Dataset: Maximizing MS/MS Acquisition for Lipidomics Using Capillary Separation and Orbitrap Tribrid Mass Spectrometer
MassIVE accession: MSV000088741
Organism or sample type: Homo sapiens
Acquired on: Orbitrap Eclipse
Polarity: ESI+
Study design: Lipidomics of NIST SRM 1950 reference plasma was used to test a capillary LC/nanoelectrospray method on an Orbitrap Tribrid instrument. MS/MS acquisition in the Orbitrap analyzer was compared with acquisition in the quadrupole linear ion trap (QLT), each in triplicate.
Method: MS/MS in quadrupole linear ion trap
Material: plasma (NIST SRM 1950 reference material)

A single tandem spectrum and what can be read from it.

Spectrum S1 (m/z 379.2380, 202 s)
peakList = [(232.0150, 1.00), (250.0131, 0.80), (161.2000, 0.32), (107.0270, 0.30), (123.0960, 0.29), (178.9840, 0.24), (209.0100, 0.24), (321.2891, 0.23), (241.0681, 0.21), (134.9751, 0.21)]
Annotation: Formula: undetermined. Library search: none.
